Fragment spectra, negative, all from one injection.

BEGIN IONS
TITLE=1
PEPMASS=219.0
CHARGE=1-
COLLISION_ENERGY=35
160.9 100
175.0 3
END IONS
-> Tentative composition C8H5Cl2O3-. This scan alone may not settle the call. RT = 2.7 min

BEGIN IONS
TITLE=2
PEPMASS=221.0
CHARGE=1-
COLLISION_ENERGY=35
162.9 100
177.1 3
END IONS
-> Ion formula C8H5Cl2O3-; adduct and structure open. The selected precursor is its M+2 isotope peak. RT = 2.7 min

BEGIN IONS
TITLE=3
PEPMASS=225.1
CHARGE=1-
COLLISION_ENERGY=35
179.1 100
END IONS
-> Tentative composition C7H13O8-. This scan alone may not settle the call. (p = 0.90). RT = 2.7 min

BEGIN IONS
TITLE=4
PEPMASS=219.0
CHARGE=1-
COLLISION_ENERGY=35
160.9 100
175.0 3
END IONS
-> Tentative composition C8H5Cl2O3-. RT = 2.7 min

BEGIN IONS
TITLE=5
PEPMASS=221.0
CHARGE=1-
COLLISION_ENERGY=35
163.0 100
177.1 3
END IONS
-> Tentative composition C8H5Cl2O3-. The selected precursor is its M+2 isotope peak. RT = 2.7 min

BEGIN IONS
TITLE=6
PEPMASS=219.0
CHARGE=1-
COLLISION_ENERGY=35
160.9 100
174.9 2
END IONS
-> Ion formula C8H5Cl2O3-; adduct and structure open. This scan alone may not settle the call. RT = 2.7 min

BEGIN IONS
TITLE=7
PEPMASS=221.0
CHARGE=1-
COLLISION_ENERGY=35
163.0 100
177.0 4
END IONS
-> Ion formula C8H5Cl2O3-; adduct and structure open. The selected precursor is its M+2 isotope peak. RT = 2.7 min

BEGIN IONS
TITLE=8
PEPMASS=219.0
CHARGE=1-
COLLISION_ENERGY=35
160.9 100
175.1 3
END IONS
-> Ion formula C8H5Cl2O3-; adduct and structure open. This scan alone may not settle the call. RT = 2.8 min

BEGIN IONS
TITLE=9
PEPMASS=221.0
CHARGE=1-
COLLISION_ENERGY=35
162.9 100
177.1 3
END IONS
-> Ion formula C8H5Cl2O3-; adduct and structure open. The selected precursor is its M+2 isotope peak. RT = 2.8 min

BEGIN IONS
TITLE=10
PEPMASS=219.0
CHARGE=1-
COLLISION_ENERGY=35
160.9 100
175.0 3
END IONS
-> Tentative composition C8H5Cl2O3-. This scan alone may not settle the call. RT = 2.8 min

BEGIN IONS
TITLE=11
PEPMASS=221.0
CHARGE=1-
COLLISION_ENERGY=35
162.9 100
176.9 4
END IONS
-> Tentative composition C8H5Cl2O3-. The selected precursor is its M+2 isotope peak. RT = 2.8 min

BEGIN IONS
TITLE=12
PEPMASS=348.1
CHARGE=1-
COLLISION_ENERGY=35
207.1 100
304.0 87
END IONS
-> Tentatively Ampicillin, CC1(C)SC2C(NC(=O)C(N)c3ccccc3)C(=O)N2C1C(=O)O or a related isomer (C16H19N3O4S, [M-H]-). This scan alone may not settle the call. (p = 0.56). RT = 2.8 min.
Possible structures for C16H19N3O4S [M-H]- (probability): 56% Ampicillin, CC1(C)SC2C(NC(=O)C(N)c3ccccc3)C(=O)N2C1C(=O)O; 6% CC1(C)SC2CN(NC(=O)Cc3ccccc3)C(=O)N2C1C(=O)O; 6% Penicillin T, CC1(C)SC2C(NC(=O)Cc3ccc(N)cc3)C(=O)N2C1C(=O)O; 4% cephradine, CC1=C(C(=O)O)N2C(=O)C(NC(=O)C(N)C3=CCC=CC3)C2SC1; 28% none of these

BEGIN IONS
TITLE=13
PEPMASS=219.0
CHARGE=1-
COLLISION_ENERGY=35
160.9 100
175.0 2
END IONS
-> Tentative composition C8H5Cl2O3-. This scan alone may not settle the call. RT = 2.8 min

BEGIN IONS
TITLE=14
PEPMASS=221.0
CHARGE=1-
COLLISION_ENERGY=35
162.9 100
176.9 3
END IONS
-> Tentative composition C8H5Cl2O3-. The selected precursor is its M+2 isotope peak. RT = 2.8 min

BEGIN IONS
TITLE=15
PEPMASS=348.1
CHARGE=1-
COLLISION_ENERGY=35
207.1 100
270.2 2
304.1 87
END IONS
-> Tentatively Ampicillin, CC1(C)SC2C(NC(=O)C(N)c3ccccc3)C(=O)N2C1C(=O)O or a related isomer (C16H19N3O4S, [M-H]-). This scan alone may not settle the call. (p = 0.56). RT = 2.8 min.
Possible structures for C16H19N3O4S [M-H]- (probability): 56% Ampicillin, CC1(C)SC2C(NC(=O)C(N)c3ccccc3)C(=O)N2C1C(=O)O; 6% CC1(C)SC2CN(NC(=O)Cc3ccccc3)C(=O)N2C1C(=O)O; 6% Penicillin T, CC1(C)SC2C(NC(=O)Cc3ccc(N)cc3)C(=O)N2C1C(=O)O; 4% cephradine, CC1=C(C(=O)O)N2C(=O)C(NC(=O)C(N)C3=CCC=CC3)C2SC1; 28% none of these

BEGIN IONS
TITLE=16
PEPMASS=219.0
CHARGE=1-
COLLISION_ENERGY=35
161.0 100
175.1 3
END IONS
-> Ion formula C8H5Cl2O3-; adduct and structure open. This scan alone may not settle the call. RT = 2.8 min

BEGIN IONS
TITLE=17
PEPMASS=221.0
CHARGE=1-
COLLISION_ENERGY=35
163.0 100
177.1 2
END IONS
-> Ion formula C8H5Cl2O3-; adduct and structure open. The selected precursor is its M+2 isotope peak. RT = 2.8 min

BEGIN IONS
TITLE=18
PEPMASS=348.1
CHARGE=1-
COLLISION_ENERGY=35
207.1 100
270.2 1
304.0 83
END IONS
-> Tentative composition C16H18N3O4S-. This scan alone may not settle the call. RT = 2.9 min

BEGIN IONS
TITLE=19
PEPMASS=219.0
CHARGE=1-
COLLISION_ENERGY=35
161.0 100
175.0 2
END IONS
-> Tentative composition C8H5Cl2O3-. RT = 2.9 min

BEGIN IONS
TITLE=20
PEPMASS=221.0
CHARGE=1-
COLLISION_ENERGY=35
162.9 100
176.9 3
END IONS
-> Ion formula C8H5Cl2O3-; adduct and structure open. The selected precursor is its M+2 isotope peak. RT = 2.9 min

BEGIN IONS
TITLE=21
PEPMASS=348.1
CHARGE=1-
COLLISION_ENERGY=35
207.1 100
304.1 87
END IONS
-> Tentatively Ampicillin, CC1(C)SC2C(NC(=O)C(N)c3ccccc3)C(=O)N2C1C(=O)O or a related isomer (C16H19N3O4S, [M-H]-). This scan alone may not settle the call. (p = 0.56). RT = 2.9 min.
Possible structures for C16H19N3O4S [M-H]- (probability): 56% Ampicillin, CC1(C)SC2C(NC(=O)C(N)c3ccccc3)C(=O)N2C1C(=O)O; 6% CC1(C)SC2CN(NC(=O)Cc3ccccc3)C(=O)N2C1C(=O)O; 6% Penicillin T, CC1(C)SC2C(NC(=O)Cc3ccc(N)cc3)C(=O)N2C1C(=O)O; 4% cephradine, CC1=C(C(=O)O)N2C(=O)C(NC(=O)C(N)C3=CCC=CC3)C2SC1; 28% none of these

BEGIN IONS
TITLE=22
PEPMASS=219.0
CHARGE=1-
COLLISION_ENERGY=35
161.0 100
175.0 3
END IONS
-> Tentatively 2,4-Dichlorophenoxyacetic acid, O=C(O)COc1ccc(Cl)cc1Cl or a related isomer (C8H6Cl2O3, [M-H]-). Likely class: Benzene and substituted derivatives. (p = 0.66). RT = 2.9 min.
Possible structures for C8H6Cl2O3 [M-H]- (probability): 35% 2,4-Dichlorophenoxyacetic acid, O=C(O)COc1ccc(Cl)cc1Cl; 65% none of these

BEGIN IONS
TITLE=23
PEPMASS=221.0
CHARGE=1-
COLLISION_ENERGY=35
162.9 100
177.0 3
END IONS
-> Ion formula C8H5Cl2O3-; adduct and structure open. The selected precursor is its M+2 isotope peak. RT = 2.9 min

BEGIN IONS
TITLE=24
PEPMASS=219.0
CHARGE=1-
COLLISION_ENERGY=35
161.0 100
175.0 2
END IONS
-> [M-H]- of C8H6Cl2O3; best candidate, uncertain: 2,4-Dichlorophenoxyacetic acid, O=C(O)COc1ccc(Cl)cc1Cl. (p = 0.65). RT = 2.9 min.
Possible structures for C8H6Cl2O3 [M-H]- (probability): 65% 2,4-Dichlorophenoxyacetic acid, O=C(O)COc1ccc(Cl)cc1Cl; 35% none of these

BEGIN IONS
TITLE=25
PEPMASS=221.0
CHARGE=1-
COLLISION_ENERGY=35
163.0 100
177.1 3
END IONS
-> Ion formula C8H5Cl2O3-; adduct and structure open. The selected precursor is its M+2 isotope peak. RT = 2.9 min

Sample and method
Listed for the study as a whole: Jatropha curcas, blank sample
Instrument: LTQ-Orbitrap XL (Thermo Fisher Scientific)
Run details: tissue: fruit; organism: Jatropha curcas; isolate: KDRI2022_SE15_JC0004; dev stage: stage 4
Data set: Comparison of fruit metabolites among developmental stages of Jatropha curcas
